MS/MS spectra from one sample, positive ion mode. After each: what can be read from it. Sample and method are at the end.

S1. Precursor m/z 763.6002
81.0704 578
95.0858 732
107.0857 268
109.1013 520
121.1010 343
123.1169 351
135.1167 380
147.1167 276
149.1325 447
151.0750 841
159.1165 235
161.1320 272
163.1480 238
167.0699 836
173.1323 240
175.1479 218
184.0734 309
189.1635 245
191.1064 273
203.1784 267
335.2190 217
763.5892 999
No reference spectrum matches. No formula scored well. Low-mass fragments fit 149.1325 C11H17+, 147.1167 C11H15+, 135.1167 C10H15+, 123.1169 C9H15+, 121.1010 C9H13+, 109.1013 C8H13+, 95.0858 C7H11+, 81.0704 C6H9+. Retention 7.9 min.

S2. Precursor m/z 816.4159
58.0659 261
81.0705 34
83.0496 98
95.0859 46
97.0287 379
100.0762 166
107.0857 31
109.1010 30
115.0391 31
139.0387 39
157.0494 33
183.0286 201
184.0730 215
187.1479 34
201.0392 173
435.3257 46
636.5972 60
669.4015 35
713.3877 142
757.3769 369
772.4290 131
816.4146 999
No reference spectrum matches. No formula scored well. Precursor loses CO2 to 772.4290. Low-mass fragments fit 115.0391 C5H7O3+, 107.0857 C8H11+, 100.0762 C5H10NO+, 97.0287 C5H5O2+, 95.0859 C7H11+, 83.0496 C5H7O+, 81.0705 C6H9+, 58.0659 C3H8N+. Retention 7.9 min.

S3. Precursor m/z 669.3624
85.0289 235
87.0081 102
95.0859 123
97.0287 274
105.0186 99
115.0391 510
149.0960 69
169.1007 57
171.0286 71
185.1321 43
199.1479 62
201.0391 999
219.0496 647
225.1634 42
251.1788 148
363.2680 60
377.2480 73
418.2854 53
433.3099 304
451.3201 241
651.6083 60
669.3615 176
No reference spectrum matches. Ranked ion formulas (unconfirmed): C38H53O10+ (score 0.68, explains 97%). If right, neutral C38H52O10, [M+H]+. Low-mass fragments fit 169.1007 C13H13+, 115.0391 C5H7O3+, 105.0186 C3H5O4+, 97.0287 C5H5O2+, 95.0859 C7H11+, 87.0081 C3H3O3+, 85.0289 C4H5O2+. Retention 8.2 min.

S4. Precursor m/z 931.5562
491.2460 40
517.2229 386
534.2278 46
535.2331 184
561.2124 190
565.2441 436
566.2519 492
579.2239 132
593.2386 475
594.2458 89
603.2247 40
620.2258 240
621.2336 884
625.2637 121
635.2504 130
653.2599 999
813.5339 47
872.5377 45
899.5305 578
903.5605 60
Tentative composition C56H75N4O8+. Retention 7.9 min.
Chance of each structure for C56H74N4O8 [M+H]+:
C=CC1=C(C)C2=NC1=CC1=NC(=C(CC)C1=CO)C=C1N=C3C(=C1C)C(=O)OC(OC)(C(=O)OC)C3=C1NC(=C2)C(C)C1CCC(=O)OCC=C(C)CCCC(C)CCCC(C)CCCC(C)C 16%
C=CC1=C(C)C2=NC1=CC1=NC(=C(CC)C1=CO)C=C1N=C(C(C(=O)OC)=C1C)C(C(=O)C(=O)OC)=C1NC(=C2)C(C)C1CCC(=O)OCC=C(C)CCCC(C)CCCC(C)CCCC(C)C 13%
other 71%

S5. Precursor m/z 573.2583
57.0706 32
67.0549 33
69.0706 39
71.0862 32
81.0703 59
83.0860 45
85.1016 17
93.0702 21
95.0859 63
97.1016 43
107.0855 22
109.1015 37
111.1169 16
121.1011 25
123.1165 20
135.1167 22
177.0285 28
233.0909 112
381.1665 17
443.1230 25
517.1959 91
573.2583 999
Ion C29H43NaO8P+, likely [M+Na]+ of C29H43O8P; structure open. This ion alone may not settle the call. Retention 8.1 min.

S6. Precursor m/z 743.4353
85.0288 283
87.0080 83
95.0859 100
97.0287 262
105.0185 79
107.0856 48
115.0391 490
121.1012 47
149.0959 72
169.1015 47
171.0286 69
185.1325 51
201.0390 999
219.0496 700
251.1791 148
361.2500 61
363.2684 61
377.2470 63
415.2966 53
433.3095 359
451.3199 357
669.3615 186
Tentative composition C40H64NaO11+. This scan alone may not settle the call. Retention 8.2 min.

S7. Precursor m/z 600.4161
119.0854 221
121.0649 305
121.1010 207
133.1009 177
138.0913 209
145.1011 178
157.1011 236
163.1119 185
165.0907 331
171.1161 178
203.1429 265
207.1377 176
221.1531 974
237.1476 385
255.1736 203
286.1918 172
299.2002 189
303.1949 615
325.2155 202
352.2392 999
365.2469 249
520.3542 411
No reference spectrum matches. No formula scored well. Low-mass fragments fit 163.1119 C11H15O+, 157.1011 C12H13+, 145.1011 C11H13+, 133.1009 C10H13+, 121.1010 C9H13+, 121.0649 C8H9O+, 119.0854 C9H11+. Retention 8.0 min.

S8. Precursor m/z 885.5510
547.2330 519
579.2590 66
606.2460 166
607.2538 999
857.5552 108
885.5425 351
Tentatively Pheophytin-b, C=Cc1c(C)c2cc3nc(c4c5[nH]c(cc6nc(cc1[nH]2)C(C=O)=C6CC)c(C)c5C(=O)C4C(=O)OC)C(CCC(=O)OCC=C(C)CCCC(C)CCCC(C)CCCC(C)C)C3C or a related isomer (C55H72N4O6, [M+H]+). Class: Tetrapyrroles and derivatives. Retention 8.3 min.
Chance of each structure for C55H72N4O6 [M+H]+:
Pheophytin-b, C=Cc1c(C)c2cc3nc(c4c5[nH]c(cc6nc(cc1[nH]2)C(C=O)=C6CC)c(C)c5C(=O)C4C(=O)OC)C(CCC(=O)OCC=C(C)CCCC(C)CCCC(C)CCCC(C)C)C3C 66%
other 34%

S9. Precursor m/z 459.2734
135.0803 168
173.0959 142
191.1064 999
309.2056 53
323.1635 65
[M+H]+ of C27H38O6, probably CCCCOCCOCC(O)COc1ccc(C(C)(C)c2ccc(OCC3CO3)cc2)cc1. Retention 8.1 min.
Chance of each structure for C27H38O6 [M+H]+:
CCCCOCCOCC(O)COc1ccc(C(C)(C)c2ccc(OCC3CO3)cc2)cc1 71%
other 29%

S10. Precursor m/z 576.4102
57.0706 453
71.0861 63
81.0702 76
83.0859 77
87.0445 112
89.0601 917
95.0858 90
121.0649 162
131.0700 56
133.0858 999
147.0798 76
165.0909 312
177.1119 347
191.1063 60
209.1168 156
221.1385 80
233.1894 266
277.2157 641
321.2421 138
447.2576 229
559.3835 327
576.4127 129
Tentatively Anapoe-X-114, CC(C)(C)CC(C)(C)c1ccc(OCCOCCOCCOCCOCCOCCOCCOCCO)cc1 (C30H54O9, [M+NH4]+). Retention 8.2 min.
Chance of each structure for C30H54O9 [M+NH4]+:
Anapoe-X-114, CC(C)(C)CC(C)(C)c1ccc(OCCOCCOCCOCCOCCOCCOCCOCCO)cc1 53%
CCCCCCCCc1ccc(OCCOCCOCCOCCOCCOCCOCCOCCO)cc1 11%
other 36%

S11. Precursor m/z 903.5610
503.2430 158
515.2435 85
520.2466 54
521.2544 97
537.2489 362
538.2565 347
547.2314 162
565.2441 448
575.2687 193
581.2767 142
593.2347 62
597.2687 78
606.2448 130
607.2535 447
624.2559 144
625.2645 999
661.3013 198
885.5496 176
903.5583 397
Tentatively C=Cc1c(C)c2cc3nc(c4c5nc(cc6[nH]c(cc1[nH]2)c(C)c6CC)C(C)=C5C(=O)OC4(O)C(=O)OC)C(CCC(=O)OCC=C(C)CCCC(C)CCCC(C)CCCC(C)C)C3C or a related isomer (C55H74N4O7, [M+H]+). Class: Tetrapyrroles and derivatives. Retention 7.9 min.
Chance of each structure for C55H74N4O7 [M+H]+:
C=Cc1c(C)c2cc3nc(c4c5nc(cc6[nH]c(cc1[nH]2)c(C)c6CC)C(C)=C5C(=O)OC4(O)C(=O)OC)C(CCC(=O)OCC=C(C)CCCC(C)CCCC(C)CCCC(C)C)C3C 61%
other 39%

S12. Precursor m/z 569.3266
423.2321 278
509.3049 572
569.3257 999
Tentative composition C35H46NaO5+. This scan alone may not settle the call. Retention 8.3 min.

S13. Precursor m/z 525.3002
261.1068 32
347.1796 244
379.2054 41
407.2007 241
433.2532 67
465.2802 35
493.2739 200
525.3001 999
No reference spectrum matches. Ranked ion formulas (unconfirmed): C27H45N2O6S+ (score 0.34, explains 100%). Precursor loses CH4O to 493.2739, C2H4O2 to 465.2802. Retention 7.9 min.

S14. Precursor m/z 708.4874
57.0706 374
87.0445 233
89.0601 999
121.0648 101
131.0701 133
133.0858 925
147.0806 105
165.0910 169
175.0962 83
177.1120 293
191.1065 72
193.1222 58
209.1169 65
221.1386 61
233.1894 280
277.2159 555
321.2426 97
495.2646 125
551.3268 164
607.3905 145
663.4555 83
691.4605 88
Tentatively Octoxynol-11, CC(C)(C)CC(C)(C)c1ccc(OCCOCCOCCOCCOCCOCCOCCOCCOCCOCCOCCO)cc1 (C36H66O12, [M+NH4]+). Retention 8.1 min.
Chance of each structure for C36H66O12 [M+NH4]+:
Octoxynol-11, CC(C)(C)CC(C)(C)c1ccc(OCCOCCOCCOCCOCCOCCOCCOCCOCCOCCOCCO)cc1 56%
CCCCCCCCc1ccc(OCCOCCOCCOCCOCCOCCOCCOCCOCCOCCOCCO)cc1 8%
other 36%

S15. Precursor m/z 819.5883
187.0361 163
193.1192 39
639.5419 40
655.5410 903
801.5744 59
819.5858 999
Tentative composition C53H80NaO5+. Retention 8.1 min.

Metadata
Sample origin: Verbascum thapsus
Instrument: Orbitrap Fusion
Sample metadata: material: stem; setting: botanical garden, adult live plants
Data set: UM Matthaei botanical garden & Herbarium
